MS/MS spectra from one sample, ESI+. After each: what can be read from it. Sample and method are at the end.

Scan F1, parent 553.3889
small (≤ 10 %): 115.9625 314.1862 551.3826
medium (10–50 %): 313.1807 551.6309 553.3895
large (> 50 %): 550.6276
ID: Best ion formula, uncertain: C30H58NaO5S+. This scan alone may not settle the call. Some main peaks are unassigned, so the spectrum may be mixed. Retention time: 616 s.

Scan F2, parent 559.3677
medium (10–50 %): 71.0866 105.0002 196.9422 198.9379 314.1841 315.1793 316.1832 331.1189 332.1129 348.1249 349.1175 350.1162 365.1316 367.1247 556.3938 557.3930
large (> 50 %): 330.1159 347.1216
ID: By mass alone: 71.0866 C5H11+. Retention time: 608 s.

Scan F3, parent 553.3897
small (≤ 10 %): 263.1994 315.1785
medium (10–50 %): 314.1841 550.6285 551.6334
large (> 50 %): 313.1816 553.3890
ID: Best ion formula, uncertain: C30H58NaO5S+. Confidence 0.71. Retention time: 605 s.
Possible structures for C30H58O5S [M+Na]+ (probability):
- Didodecyl 3,3'-sulphinylbispropionate, CCCCCCCCCCCCOC(=O)CC[S+]([O-])CCC(=O)OCCCCCCCCCCCC: 0.37
- not listed: 0.63

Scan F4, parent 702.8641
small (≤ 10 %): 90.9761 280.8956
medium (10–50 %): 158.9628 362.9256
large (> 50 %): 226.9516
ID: Reads as salt cluster ion (C7H14O21P2Na9+). This scan alone may not settle the call. Confidence 0.67. Retention time: 730 s.

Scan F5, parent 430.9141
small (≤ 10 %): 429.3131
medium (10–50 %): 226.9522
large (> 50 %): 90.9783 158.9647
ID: Likely inorganic or metal-containing ion. Confidence 0.80. Retention time: 727 s.

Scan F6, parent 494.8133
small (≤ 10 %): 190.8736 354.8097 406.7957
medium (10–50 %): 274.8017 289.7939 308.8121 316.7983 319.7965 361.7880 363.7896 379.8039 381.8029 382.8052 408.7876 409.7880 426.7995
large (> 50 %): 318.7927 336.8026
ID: Likely inorganic or metal-containing ion. Confidence 0.80. Retention time: 643 s.

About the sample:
Acquired on: maXis
Sample: method: C18 RP-UHPLC, positive, Bruker maXis Impact; run type: blank
Data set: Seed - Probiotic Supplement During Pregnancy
